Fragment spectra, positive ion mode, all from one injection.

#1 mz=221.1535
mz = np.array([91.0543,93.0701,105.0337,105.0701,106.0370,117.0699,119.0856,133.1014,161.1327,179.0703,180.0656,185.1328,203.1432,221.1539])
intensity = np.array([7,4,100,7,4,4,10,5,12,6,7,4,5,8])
annotation = ["C7H7+ (C7H14O2 lost)","C7H9+ (C7H12O2 lost)","C7H5O+ (C7H16O lost)","C8H9+ (C6H12O2 lost)","","C9H9+ (C5H12O2 lost)","C9H11+ (C5H10O2 lost)","C10H13+ (C4H8O2 lost)","C12H17+ (C2H4O2 lost)","","","C14H17+ (2 H2O lost)","C14H19O+ (H2O lost)","C14H21O2+ precursor"]
Call: C14H21O2+; most likely C14H20O2 as [M+H]+. No structure assigned. (p = 0.77). RT = 4.9 min

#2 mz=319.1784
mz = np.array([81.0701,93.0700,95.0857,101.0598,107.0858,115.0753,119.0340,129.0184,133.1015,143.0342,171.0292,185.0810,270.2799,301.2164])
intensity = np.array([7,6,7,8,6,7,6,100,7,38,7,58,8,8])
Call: Small ions: 133.1015 C10H13+, 107.0858 C8H11+, 101.0598 C5H9O2+, 95.0857 C7H11+, 93.0700 C7H9+, 81.0701 C6H9+. RT = 4.9 min

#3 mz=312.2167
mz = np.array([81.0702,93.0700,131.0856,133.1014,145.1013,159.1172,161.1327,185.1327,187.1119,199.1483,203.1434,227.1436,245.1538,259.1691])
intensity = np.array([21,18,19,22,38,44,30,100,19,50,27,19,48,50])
annotation = ["C6H9+","C7H9+","C10H11+ (C7H19NO4 lost)","C10H13+ (C7H17NO4 lost)","C11H13+ (C6H17NO4 lost)","C12H15+ (C5H15NO4 lost)","C12H17+ (C5H13NO4 lost)","C14H17+ (C3H13NO4 lost)","","C15H19+ (C2H11NO4 lost)","C14H19O+ (C3H11NO3 lost)","C16H19O+ (CH11NO3 lost)","C16H21O2+ (CH9NO2 lost)","C17H23O2+ (2 H2O + NH3 lost)"]
Call: C17H30NO4+; most likely C17H26O4 as [M+NH4]+. No structure assigned. (p = 0.76). RT = 4.9 min

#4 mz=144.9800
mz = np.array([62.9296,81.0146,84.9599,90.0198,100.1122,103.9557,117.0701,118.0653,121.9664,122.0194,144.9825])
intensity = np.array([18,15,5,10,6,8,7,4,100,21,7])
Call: Reads as inorganic or metal-containing ion. A better scan would help confirm this. (p = 0.78). RT = 4.9 min

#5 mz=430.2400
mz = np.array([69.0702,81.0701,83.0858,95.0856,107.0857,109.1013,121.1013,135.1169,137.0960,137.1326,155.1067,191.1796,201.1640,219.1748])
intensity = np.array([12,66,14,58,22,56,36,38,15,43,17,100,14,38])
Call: Small ions: 137.1326 C10H17+, 135.1169 C10H15+, 121.1013 C9H13+, 109.1013 C8H13+, 107.0857 C8H11+, 95.0856 C7H11+, 83.0858 C6H11+, 81.0701 C6H9+, 69.0702 C5H9+. Candidate ion formulas, none certain: C25H36NO3S+, score 0.43. RT = 4.8 min

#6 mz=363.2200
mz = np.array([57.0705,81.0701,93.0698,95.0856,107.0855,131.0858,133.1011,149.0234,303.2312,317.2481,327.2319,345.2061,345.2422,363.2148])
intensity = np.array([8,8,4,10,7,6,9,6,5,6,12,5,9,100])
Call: Small ions: 133.1011 C10H13+, 131.0858 C10H11+, 107.0855 C8H11+, 95.0856 C7H11+, 93.0698 C7H9+, 81.0701 C6H9+, 57.0705 C4H9+. RT = 4.9 min

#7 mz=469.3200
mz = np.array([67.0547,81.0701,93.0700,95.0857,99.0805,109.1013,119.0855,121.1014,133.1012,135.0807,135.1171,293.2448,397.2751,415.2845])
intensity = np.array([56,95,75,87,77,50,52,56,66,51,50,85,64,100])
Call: Small ions: 135.1171 C10H15+, 135.0807 C9H11O+, 133.1012 C10H13+, 121.1014 C9H13+, 119.0855 C9H11+, 109.1013 C8H13+, 99.0805 C6H11O+, 95.0857 C7H11+, 93.0700 C7H9+, 81.0701 C6H9+, 67.0547 C5H7+. RT = 4.9 min

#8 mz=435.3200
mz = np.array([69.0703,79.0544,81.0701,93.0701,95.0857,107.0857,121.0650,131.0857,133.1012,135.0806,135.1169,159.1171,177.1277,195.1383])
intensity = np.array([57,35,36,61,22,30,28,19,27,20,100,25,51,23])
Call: Small ions: 159.1171 C12H15+, 135.1169 C10H15+, 135.0806 C9H11O+, 133.1012 C10H13+, 131.0857 C10H11+, 121.0650 C8H9O+, 107.0857 C8H11+, 95.0857 C7H11+, 93.0701 C7H9+, 81.0701 C6H9+, 79.0544 C6H7+, 69.0703 C5H9+. Candidate ion formulas, none certain: C25H43N2O4+, score 0.22. RT = 5.0 min

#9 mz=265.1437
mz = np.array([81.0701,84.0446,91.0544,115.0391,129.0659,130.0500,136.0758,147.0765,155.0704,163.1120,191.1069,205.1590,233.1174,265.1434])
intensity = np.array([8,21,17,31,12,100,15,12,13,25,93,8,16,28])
annotation = ["C6H9+ (C9H12O4 lost)","","C7H7+ (C8H14O4 lost)","C5H7O3+ (C10H14O lost)","","","","","C8H11O3+ (C7H10O lost)","C11H15O+ (C4H6O3 lost)","C12H15O2+ (C3H6O2 lost)","","C14H17O3+ (CH4O lost)","C15H21O4+ precursor"]
Call: Tentative composition C15H21O4+. (p = 0.89). RT = 4.7 min

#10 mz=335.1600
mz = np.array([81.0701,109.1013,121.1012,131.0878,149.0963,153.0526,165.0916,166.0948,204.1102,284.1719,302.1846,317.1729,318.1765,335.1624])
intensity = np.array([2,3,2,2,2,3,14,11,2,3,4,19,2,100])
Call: Tentative composition C20H24NaO3+. This ion alone may not settle the call. RT = 5.0 min

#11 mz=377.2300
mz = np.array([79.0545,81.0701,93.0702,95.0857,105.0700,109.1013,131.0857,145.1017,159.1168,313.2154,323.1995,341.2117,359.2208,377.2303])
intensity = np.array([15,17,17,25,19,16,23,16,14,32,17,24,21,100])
annotation = ["C6H7+","C6H9+","C7H9+","C7H11+","C8H9+","C8H13+","C10H11+","C11H13+","C12H15+","C19H30NaO2+ (CH2O2 + H2O lost)","","","C20H32NaO4+ (H2O lost)","C20H34NaO5+ precursor"]
Call: C20H34NaO5+; most likely C20H34O5 as [M+Na]+. No structure assigned. (p = 0.85). RT = 4.7 min.
Candidates for C20H34O5 [M+Na]+, with the chance of each: dinoprost, CCCCCC(O)C=CC1C(O)CC(O)C1CC=CCCCC(=O)O 0.44; 3alpha,6beta,16beta,17,18-Pentahydroxyaphidicolane, CC1(CO)C(O)CCC2(C)C1C(O)CC1CC3CC12CCC3(O)CO 0.05; none of these 0.51

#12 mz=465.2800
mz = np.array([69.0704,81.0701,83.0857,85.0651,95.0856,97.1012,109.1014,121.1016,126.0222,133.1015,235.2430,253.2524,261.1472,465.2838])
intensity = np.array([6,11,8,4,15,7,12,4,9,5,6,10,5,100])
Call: Small ions: 133.1015 C10H13+, 121.1016 C9H13+, 109.1014 C8H13+, 97.1012 C7H13+, 95.0856 C7H11+, 85.0651 C5H9O+, 83.0857 C6H11+, 81.0701 C6H9+, 69.0704 C5H9+. RT = 4.8 min

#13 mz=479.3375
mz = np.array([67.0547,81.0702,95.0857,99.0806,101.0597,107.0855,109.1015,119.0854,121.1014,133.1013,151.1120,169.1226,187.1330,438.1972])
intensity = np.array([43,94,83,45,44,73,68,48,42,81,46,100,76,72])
annotation = ["C5H7+","C6H9+","C7H11+","C6H11O+","C5H9O2+","C8H11+","C8H13+","C9H11+","C9H13+","C10H13+","C10H15O+","C10H17O2+","C10H19O3+",""]
Call: The ion is C28H47O6+. A better scan would help confirm this. (p = 0.96). RT = 4.9 min.
Candidates for C28H46O6 [M+H]+, with the chance of each: CCC(O)C(C)C1OC1CC(C)(O)C=CC=C(C)C1OC(=O)CC(O)CCC(C)CC=CC1C 0.04; CCC(OC)C(C)C1OC1C(O)C(C)C=CC=C(C)C1OC(=O)CC(O)CCCCC=CC1C 0.04; C=CCOC(=O)CC1CCC(C)C(C(C)=CC=CC(C)CC2(C)OC2C(C)C(OC)C(C)O)O1 0.03; none of these 0.89

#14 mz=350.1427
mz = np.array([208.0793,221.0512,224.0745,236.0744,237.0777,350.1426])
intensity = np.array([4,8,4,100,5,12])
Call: Candidate ion formulas, none certain: C18H24NO4S+, score 0.85. The first would be C18H23NO4S as [M+H]+. RT = 4.9 min

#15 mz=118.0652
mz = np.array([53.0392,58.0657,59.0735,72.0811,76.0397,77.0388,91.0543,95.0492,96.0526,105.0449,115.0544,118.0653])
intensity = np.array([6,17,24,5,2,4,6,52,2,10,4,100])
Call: The ion is C8H8N+. RT = 5.0 min

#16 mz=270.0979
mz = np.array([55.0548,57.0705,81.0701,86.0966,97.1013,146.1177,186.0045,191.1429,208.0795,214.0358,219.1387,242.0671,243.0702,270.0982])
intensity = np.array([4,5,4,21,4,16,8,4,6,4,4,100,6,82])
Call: Losses from the precursor: C2H4 to 242.0671. Small ions: 86.0966 C5H12N+. Candidate ion formulas, none certain: C12H16NO6+, score 0.50. RT = 4.9 min

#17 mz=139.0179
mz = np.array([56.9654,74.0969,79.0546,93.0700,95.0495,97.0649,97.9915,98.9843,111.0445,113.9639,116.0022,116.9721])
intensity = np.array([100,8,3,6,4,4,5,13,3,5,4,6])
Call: Likely calcium adduct ion: CaC4H7N2O+. (p = 0.79). RT = 5.0 min

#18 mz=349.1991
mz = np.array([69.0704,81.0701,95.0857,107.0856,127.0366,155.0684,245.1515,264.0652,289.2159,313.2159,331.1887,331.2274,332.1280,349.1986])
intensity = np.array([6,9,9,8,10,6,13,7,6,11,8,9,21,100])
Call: Losses from the precursor: H2O to 331.1887. Small ions: 107.0856 C8H11+, 95.0857 C7H11+, 81.0701 C6H9+, 69.0704 C5H9+. RT = 4.7 min

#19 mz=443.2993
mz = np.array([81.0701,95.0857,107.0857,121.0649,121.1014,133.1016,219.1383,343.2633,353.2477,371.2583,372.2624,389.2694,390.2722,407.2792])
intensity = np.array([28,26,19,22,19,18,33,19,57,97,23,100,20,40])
annotation = ["C6H9+","C7H11+","C8H11+","C8H9O+","C9H13+","C10H13+","C14H19O2+","C23H35O2+ (CH8O5 lost)","C24H33O2+ (H10O5 lost)","C24H35O3+ (H8O4 lost)","","C24H37O4+ (3 H2O lost)","","C24H39O5+ (2 H2O lost)"]
Call: Tentative composition C24H43O7+. This ion alone may not settle the call. (p = 0.56). RT = 4.8 min

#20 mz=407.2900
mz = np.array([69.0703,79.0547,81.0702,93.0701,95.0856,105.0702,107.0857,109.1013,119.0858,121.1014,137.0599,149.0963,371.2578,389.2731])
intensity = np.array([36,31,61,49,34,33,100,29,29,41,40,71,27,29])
annotation = ["C5H9+","C6H7+","C6H9+","C7H9+","C7H11+","C8H9+","C8H11+","C8H13+","C9H11+","C9H13+","C8H9O2+","C10H13O+","",""]
Call: Tentative composition C23H39N2O4+. This ion alone may not settle the call. (p = 0.56). RT = 4.7 min

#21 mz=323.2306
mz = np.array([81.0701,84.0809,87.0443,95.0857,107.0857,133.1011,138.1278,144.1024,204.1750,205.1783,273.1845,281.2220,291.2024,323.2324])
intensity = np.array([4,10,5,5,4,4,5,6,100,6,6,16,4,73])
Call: Small ions: 144.1024 C7H14NO2+, 138.1278 C9H16N+, 95.0857 C7H11+, 87.0443 C4H7O2+, 84.0809 C5H10N+. RT = 5.0 min

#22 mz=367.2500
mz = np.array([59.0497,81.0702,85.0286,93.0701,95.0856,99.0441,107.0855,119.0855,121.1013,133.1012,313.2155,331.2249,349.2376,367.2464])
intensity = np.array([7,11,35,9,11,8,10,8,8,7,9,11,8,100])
annotation = ["C3H7O+","C6H9+","C4H5O2+","C7H9+","C7H11+","C5H7O2+","C8H11+","C9H11+","C9H13+","C10H13+","C21H29O2+ (3 H2O lost)","","C21H33O4+ (H2O lost)","C21H35O5+ precursor"]
Call: Tentative composition C21H35O5+. A better scan would help confirm this. (p = 0.63). RT = 4.8 min

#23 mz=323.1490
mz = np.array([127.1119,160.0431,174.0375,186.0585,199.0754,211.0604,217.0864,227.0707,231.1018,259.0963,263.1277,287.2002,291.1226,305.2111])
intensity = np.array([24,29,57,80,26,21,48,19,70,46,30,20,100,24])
annotation = ["C8H15O+ (C9H8O5 lost)","","","","","C10H11O5+ (C7H12O lost)","C13H13O3+ (C4H10O3 lost)","C14H11O3+ (C3H12O3 lost)","C14H15O3+ (C3H8O3 lost)","C15H15O4+ (C2H8O2 lost)","C15H19O4+ (C2H4O2 lost)","","C16H19O5+ (CH4O lost)",""]
Call: C17H23O6+; most likely C17H22O6 as [M+H]+. No structure assigned. (p = 0.85). RT = 4.7 min.
Candidates for C17H22O6 [M+H]+, with the chance of each: COC(=O)CCC(C)=CCC1=C(C)C(=O)C(OC)=C(OC)C1=O 0.35; COC(=O)C1CCC(C2=C(C)C(=O)C(OC)=C(OC)C2=O)CC1 0.03; none of these 0.62

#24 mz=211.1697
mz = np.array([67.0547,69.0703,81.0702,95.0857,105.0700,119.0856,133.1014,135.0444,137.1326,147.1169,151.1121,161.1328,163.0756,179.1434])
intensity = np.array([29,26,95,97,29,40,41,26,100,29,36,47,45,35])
annotation = ["C5H7+ (C8H16O2 lost)","C5H9+ (C8H14O2 lost)","C6H9+ (C7H14O2 lost)","C7H11+ (C6H12O2 lost)","C8H9+ (C5H14O2 lost)","","C10H13+ (C3H10O2 lost)","","C10H17+ (C3H6O2 lost)","C11H15+ (C2H8O2 lost)","C10H15O+ (C3H8O lost)","C12H17+ (CH6O2 lost)","","C12H19O+ (CH4O lost)"]
Call: A weak lead: FA 12:2 methyl ester, C13H22O2, [M+H]+. (p = 0.51). RT = 4.9 min

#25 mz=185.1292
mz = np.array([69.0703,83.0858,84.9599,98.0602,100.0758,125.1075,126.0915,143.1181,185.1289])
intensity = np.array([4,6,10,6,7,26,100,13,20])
annotation = ["","C6H11+ (C3H6N2O2 lost)","","C5H8NO+ (C4H9NO lost)","C5H10NO+ (C4H7NO lost)","C7H13N2+ (C2H4O2 lost)","C7H12NO+ (C2H5NO lost)","C7H15N2O+ (C2H2O lost)","C9H17N2O2+ precursor"]
Call: C9H17N2O2+; most likely C9H16N2O2 as [M+H]+. No structure assigned. (p = 0.87). RT = 4.8 min.
Candidates for C9H16N2O2 [M+H]+, with the chance of each: N-[3-(2-oxopyrrolidin-1-yl)propyl]acetamide, CC(=O)NCCCN1CCCC1=O 0.42; none of these 0.58

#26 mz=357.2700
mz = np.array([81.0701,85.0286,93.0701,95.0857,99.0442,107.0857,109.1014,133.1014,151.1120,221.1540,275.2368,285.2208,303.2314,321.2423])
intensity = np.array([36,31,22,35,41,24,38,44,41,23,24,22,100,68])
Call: Small ions: 151.1120 C10H15O+, 133.1014 C10H13+, 109.1014 C8H13+, 107.0857 C8H11+, 99.0442 C5H7O2+, 95.0857 C7H11+, 93.0701 C7H9+, 85.0286 C4H5O2+, 81.0701 C6H9+. RT = 5.0 min

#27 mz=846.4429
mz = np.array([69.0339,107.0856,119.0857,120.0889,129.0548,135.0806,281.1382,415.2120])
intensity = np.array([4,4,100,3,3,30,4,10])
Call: Small ions: 135.0806 C9H11O+, 119.0857 C9H11+. RT = 4.8 min

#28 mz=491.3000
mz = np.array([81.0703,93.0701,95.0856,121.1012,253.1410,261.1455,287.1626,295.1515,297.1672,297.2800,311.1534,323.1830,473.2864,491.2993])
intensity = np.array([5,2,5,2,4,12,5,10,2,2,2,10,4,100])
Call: Tentative composition C28H43O7+. This ion alone may not settle the call. RT = 4.7 min

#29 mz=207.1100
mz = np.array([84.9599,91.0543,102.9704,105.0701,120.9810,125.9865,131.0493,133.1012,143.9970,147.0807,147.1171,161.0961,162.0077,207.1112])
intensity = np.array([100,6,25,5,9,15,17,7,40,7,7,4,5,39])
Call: Not annotated. RT = 4.9 min

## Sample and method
Organism or sample type: Homo sapiens
Acquired on: Q Exactive
Extract: methanol
Clinical group: healthy
Method: C18 positive ESI, Q Exactive
Material: urine
Project: Amerindians UrbanizationGradient
